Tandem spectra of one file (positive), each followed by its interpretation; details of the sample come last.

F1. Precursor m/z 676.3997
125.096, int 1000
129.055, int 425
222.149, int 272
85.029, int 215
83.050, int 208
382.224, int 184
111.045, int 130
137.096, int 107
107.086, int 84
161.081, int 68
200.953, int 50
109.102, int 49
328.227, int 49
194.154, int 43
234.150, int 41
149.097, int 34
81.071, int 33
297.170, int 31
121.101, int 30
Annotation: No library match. Candidate ion formulas, none certain: C44H54NO5+ 0.37. Fragments with one fitting formula: 125.096 C8H13O+, 111.045 C6H7O2+, 107.086 C8H11+, 85.029 C4H5O2+, 83.050 C5H7O+. RT 347 s.

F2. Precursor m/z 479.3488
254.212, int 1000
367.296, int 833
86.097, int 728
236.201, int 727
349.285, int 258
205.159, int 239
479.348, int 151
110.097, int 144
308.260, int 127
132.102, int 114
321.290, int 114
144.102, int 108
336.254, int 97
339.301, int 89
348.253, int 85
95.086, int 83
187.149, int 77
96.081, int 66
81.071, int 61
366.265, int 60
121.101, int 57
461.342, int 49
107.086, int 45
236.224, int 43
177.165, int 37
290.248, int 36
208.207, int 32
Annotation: C27H47N2O5+; most likely C27H46N2O5 as [M+H]+. No structure assigned. RT 353 s.
Annotated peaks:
- 479.348 precursor
- 367.296 C21H39N2O3+
- 366.265 C21H36NO4+
- 349.285 C21H37N2O2+
- 339.301 C20H39N2O2+
- 336.254 C20H34NO3+
- 321.290 C20H37N2O+
- 308.260 C19H34NO2+
- 254.212 C15H28NO2+
- 236.201 C15H26NO+
- 205.159 C14H21O+
- 187.149 C14H19+
- 144.102 C7H14NO2+
- 132.102 C6H14NO2+
- 121.101 C9H13+
- 110.097 C7H12N+
- 107.086 C8H11+
- 96.081 C6H10N+
- 95.086 C7H11+
- 86.097 C5H12N+
- 81.071 C6H9+

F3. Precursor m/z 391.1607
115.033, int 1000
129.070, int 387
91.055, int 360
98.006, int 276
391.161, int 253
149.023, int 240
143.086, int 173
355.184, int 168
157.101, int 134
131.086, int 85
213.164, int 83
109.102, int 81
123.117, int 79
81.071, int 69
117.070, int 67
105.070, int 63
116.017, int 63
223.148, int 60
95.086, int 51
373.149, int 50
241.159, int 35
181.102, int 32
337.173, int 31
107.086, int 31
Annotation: C21H28ClN2OS+; most likely C21H27ClN2OS as [M+H]+. No structure assigned. RT 375 s.
Annotated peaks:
- 391.161 precursor
- 355.184 C21H27N2OS+ (loss of HCl)
- 223.148 C17H19+
- 213.164 C16H21+
- 157.101 C12H13+
- 143.086 C11H11+
- 131.086 C10H11+
- 129.070 C10H9+
- 123.117 C9H15+
- 117.070 C9H9+
- 116.017 C4H6NOS+
- 115.033 C4H7N2S+
- 109.102 C8H13+
- 105.070 C8H9+
- 98.006 C4H4NS+
- 95.086 C7H11+
- 91.055 C7H7+
- 81.071 C6H9+

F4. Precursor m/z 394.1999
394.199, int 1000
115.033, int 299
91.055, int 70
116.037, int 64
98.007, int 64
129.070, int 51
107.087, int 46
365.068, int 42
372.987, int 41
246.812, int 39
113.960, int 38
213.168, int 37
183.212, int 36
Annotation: Composition C22H29NNaO4+; not identified further. Another ion of the same compound would help confirm this. RT 376 s.

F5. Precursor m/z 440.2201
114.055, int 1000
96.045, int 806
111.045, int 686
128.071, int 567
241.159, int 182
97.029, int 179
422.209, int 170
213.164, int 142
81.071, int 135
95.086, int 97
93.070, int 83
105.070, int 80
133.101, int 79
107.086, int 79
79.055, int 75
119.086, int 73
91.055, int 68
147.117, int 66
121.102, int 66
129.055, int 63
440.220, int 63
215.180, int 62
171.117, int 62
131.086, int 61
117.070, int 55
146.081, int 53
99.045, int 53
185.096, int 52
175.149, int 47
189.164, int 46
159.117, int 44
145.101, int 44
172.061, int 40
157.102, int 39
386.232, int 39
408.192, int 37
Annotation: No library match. Candidate ion formulas, none certain: C24H30N3O5+ 0.17. Fragments with one fitting formula: 171.117 C13H15+, 147.117 C11H15+, 146.081 C6H12NO3+, 133.101 C10H13+, 131.086 C10H11+, 129.055 C6H9O3+, 121.102 C9H13+, 119.086 C9H11+, 117.070 C9H9+, 114.055 C5H8NO2+, 111.045 C6H7O2+, 107.086 C8H11+, 105.070 C8H9+, 99.045 C5H7O2+, 97.029 C5H5O2+, 96.045 C5H6NO+, 95.086 C7H11+, 93.070 C7H9+, 91.055 C7H7+, 81.071 C6H9+, 79.055 C6H7+. RT 376 s.

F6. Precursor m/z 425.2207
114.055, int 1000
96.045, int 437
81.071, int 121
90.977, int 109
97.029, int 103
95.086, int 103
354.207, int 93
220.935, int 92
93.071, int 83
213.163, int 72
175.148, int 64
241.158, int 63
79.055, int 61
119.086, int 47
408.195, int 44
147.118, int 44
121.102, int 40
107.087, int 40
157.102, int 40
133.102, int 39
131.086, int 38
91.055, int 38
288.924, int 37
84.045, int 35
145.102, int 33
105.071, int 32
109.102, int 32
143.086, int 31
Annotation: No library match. Candidate ion formulas, none certain: C23H29N4O4+ 0.25; C22H34ClN2O4+ 0.08. Fragments with one fitting formula: 114.055 C5H8NO2+, 97.029 C5H5O2+, 96.045 C5H6NO+, 95.086 C7H11+, 93.071 C7H9+, 81.071 C6H9+, 79.055 C6H7+. RT 380 s.

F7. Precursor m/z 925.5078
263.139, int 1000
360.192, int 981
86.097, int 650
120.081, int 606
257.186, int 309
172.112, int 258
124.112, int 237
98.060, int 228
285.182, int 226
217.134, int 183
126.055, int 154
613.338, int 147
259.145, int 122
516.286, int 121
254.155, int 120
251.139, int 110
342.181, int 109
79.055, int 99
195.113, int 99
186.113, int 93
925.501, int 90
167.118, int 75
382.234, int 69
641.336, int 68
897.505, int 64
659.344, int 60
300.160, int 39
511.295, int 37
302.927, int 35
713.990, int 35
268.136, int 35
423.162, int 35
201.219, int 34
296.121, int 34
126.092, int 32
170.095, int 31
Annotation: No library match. Formula: undetermined. Fragments with one fitting formula: 172.112 C12H14N+, 126.055 C6H8NO2+, 124.112 C8H14N+, 120.081 C8H10N+, 98.060 C5H8NO+, 86.097 C5H12N+, 79.055 C6H7+. Possible markers: 120.081 (phenylalanine immonium), 86.097 (leucine or isoleucine immonium). RT 384 s.

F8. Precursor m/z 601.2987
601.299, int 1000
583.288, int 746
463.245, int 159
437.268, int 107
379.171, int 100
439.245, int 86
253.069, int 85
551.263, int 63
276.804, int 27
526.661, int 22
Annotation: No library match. Formula: undetermined. Neutral losses: H2O to 583.288, C6H10O5 to 439.245. RT 387 s.

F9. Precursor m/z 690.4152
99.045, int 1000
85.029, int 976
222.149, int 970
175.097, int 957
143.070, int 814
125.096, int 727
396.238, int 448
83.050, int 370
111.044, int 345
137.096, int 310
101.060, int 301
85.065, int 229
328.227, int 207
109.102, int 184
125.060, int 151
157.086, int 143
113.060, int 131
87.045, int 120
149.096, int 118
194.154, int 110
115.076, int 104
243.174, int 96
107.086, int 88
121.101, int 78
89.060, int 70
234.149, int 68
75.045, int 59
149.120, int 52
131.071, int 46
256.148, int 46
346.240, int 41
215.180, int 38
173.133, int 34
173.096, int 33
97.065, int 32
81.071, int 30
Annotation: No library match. Candidate ion formulas, none certain: C45H56NO5+ 0.27. Fragments with one fitting formula: 125.096 C8H13O+, 125.060 C7H9O2+, 121.101 C9H13+, 115.076 C6H11O2+, 113.060 C6H9O2+, 111.044 C6H7O2+, 109.102 C8H13+, 107.086 C8H11+, 101.060 C5H9O2+, 99.045 C5H7O2+, 89.060 C4H9O2+, 87.045 C4H7O2+, 85.065 C5H9O+, 85.029 C4H5O2+, 83.050 C5H7O+, 75.045 C3H7O2+. RT 390 s.

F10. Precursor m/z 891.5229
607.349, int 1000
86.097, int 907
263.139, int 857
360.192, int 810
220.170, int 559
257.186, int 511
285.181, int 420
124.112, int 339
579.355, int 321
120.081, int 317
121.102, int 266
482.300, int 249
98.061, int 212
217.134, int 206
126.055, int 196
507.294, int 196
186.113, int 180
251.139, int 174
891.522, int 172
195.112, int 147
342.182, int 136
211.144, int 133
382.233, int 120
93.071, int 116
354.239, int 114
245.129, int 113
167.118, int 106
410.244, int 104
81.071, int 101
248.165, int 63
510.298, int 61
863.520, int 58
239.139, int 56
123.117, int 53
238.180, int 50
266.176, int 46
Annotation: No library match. Formula: undetermined. Fragments with one fitting formula: 167.118 C9H15N2O+, 124.112 C8H14N+, 123.117 C9H15+, 121.102 C9H13+, 120.081 C8H10N+, 98.061 C5H8NO+, 93.071 C7H9+, 86.097 C5H12N+, 81.071 C6H9+. Possible markers: 120.081 (phenylalanine immonium), 86.097 (leucine or isoleucine immonium). RT 393 s.

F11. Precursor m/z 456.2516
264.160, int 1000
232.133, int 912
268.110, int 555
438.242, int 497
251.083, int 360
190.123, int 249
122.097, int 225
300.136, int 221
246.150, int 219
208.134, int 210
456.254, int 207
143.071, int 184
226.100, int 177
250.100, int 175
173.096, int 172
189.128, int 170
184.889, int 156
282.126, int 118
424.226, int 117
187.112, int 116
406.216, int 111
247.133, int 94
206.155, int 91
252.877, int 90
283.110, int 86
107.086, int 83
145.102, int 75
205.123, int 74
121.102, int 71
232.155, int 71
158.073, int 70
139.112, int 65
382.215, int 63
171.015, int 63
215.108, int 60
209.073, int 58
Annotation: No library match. Candidate ion formulas, none certain: C23H39NO6P+ 0.84; C25H34N3O5+ 0.08. If right, neutral C23H38NO6P, [M+H]+. Assuming C23H39NO6P+: fragments: 438.242 C23H37NO5P+, 424.226 C22H35NO5P+, 406.216 C22H33NO4P+, 382.215 C20H33NO4P+, 300.136 C14H23NO4P+, 283.110 C14H20O4P+, 282.126 C14H21NO3P+, 268.110 C13H19NO3P+, 264.160 C15H22NO3+, 247.133 C15H19O3+, 246.150 C15H20NO2+, 232.133 C14H18NO2+, 215.108 C14H15O2+, 208.134 C12H18NO2+, 206.155 C13H20NO+, 205.123 C13H17O2+, 190.123 C12H16NO+, 189.128 C13H17O+, 187.112 C13H15O+, 173.096 C12H13O+, 145.102 C11H13+, 143.071 C7H11O3+, 139.112 C9H15O+, 122.097 C8H12N+, 121.102 C9H13+, 107.086 C8H11+. Neutral losses: H2O to 438.242, CH4O to 424.226. RT 403 s.

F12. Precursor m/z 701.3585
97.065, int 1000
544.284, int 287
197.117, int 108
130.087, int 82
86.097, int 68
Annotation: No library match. Candidate ion formulas, none certain: C42H48F3N2O4+ 0.84. If right, neutral C42H47F3N2O4, [M+H]+. Assuming C42H48F3N2O4+: main product ions: 197.117 C11H17O3+, 130.087 C6H12NO2+, 97.065 C6H9O+, 86.097 C5H12N+. RT 404 s.

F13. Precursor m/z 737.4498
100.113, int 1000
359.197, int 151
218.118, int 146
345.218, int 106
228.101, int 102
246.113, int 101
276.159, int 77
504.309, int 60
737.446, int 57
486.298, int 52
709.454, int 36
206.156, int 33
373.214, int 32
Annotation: [M+H]+ of C41H60N4O8; a weak lead is hantupeptin A, C#CCCCC1OC(=O)C(C(C)C)N(C)C(=O)C2CCCN2C(=O)C(Cc2ccccc2)OC(=O)C(C(C)CC)N(C)C(=O)C(C(C)C)NC(=O)C1C or something close to it. Likely class: Peptidomimetics. RT 421 s.
Annotated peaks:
- 737.446 precursor
- 504.309 C27H42N3O6+
- 486.298 C27H40N3O5+
- 359.197 C20H27N2O4+
- 345.218 C20H29N2O3+
- 246.113 C14H16NO3+
- 228.101 C12H12N4O+•
- 218.118 C13H16NO2+
- 100.113 C6H14N+
Candidates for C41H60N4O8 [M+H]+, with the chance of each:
- hantupeptin A, C#CCCCC1OC(=O)C(C(C)C)N(C)C(=O)C2CCCN2C(=O)C(Cc2ccccc2)OC(=O)C(C(C)CC)N(C)C(=O)C(C(C)C)NC(=O)C1C: 0.31
- Tiahuramide A, C#CCCCC1OC(=O)C(C(C)CC)N(C)C(=O)C2CCCN2C(=O)C(Cc2ccccc2)OC(=O)C(C(C)C)N(C)C(=O)C(C(C)C)N=C(O)C1C: 0.03
- none of these: 0.66

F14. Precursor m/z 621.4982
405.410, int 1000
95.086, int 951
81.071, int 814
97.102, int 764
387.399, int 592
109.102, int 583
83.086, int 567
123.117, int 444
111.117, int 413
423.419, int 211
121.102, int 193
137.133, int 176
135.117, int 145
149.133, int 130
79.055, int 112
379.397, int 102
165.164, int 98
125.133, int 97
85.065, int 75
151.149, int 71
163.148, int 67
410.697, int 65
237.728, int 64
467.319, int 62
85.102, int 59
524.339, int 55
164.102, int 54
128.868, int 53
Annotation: C34H69O9+; most likely C34H68O9 as [M+H]+. No structure assigned. Likely class: Fatty Acyls. RT 423 s.
Annotated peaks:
- 379.397 C26H51O+
- 165.164 C12H21+
- 163.148 C12H19+
- 151.149 C11H19+
- 149.133 C11H17+
- 137.133 C10H17+
- 135.117 C10H15+
- 125.133 C9H17+
- 123.117 C9H15+
- 121.102 C9H13+
- 111.117 C8H15+
- 109.102 C8H13+
- 97.102 C7H13+
- 95.086 C7H11+
- 85.102 C6H13+
- 85.065 C5H9O+
- 83.086 C6H11+
- 81.071 C6H9+
- 79.055 C6H7+
Candidates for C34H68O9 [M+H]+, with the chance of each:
- CC(O)CC(O)CCCCCCCCCCCCCCCCCCCCCC(O)CCOC1OC(CO)C(O)C(O)C1O: 0.52
- none of these: 0.48

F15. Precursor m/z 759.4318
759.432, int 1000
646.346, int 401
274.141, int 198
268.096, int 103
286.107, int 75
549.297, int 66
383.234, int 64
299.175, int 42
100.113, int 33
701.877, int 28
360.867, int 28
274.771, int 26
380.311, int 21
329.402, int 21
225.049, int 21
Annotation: [M+Na]+ of C41H60N4O8; a weak lead is hantupeptin A, C#CCCCC1OC(=O)C(C(C)C)N(C)C(=O)C2CCCN2C(=O)C(Cc2ccccc2)OC(=O)C(C(C)CC)N(C)C(=O)C(C(C)C)NC(=O)C1C or something close to it. Likely class: Peptidomimetics. RT 425 s.
Annotated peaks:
- 759.432 precursor
- 646.346 C35H49N3NaO7+
- 299.175 C16H24N2NaO2+
- 286.107 C14H17NNaO4+
- 274.141 C11H20N3O5+
- 268.096 C14H15NNaO3+
- 225.049 C7H10N2NaO5+
- 100.113 C6H14N+
Candidates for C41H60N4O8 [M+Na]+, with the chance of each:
- hantupeptin A, C#CCCCC1OC(=O)C(C(C)C)N(C)C(=O)C2CCCN2C(=O)C(Cc2ccccc2)OC(=O)C(C(C)CC)N(C)C(=O)C(C(C)C)NC(=O)C1C: 0.41
- none of these: 0.59

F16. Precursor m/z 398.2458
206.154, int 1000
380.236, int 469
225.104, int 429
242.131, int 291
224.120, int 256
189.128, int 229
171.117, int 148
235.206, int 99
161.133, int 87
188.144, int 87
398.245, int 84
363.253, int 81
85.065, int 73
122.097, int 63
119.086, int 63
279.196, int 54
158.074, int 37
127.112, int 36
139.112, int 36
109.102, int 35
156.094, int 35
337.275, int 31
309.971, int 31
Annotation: C22H37ClNO3+; most likely C22H36ClNO3 as [M+H]+. No structure assigned. RT 427 s.
Annotated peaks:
- 398.245 precursor
- 380.236 C22H35ClNO2+ (loss of H2O)
- 279.196 C17H27O3+
- 242.131 C13H21ClNO+
- 235.206 C16H27O+
- 225.104 C13H18ClO+
- 224.120 C13H19ClN+
- 206.154 C13H20NO+
- 189.128 C13H17O+
- 188.144 C13H18N+
- 171.117 C13H15+
- 161.133 C12H17+
- 122.097 C8H12N+
- 119.086 C9H11+
- 85.065 C5H9O+
Candidates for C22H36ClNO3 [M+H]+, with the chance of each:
- Luquilloamide E, CC1CC(C)(C)C(=O)C(C(=CCl)CCNC(=O)CCC=CC(C)(C)C)C1O: 0.46
- none of these: 0.54

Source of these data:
Organism: Stachytarpheta cayennensis
Mass spectrometer: Q Exactive
Sample metadata: method: C18 reverse phase, positive mode, Q Exactive; extract: methanol-water (4:1); material: plant; latitude and longitude as deposited: 21.64 N, 158.07 W
Project: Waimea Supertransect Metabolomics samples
Keywords: Hawaii, Waimea Supertransect, water (DOM), soil/sediment, insects, plant
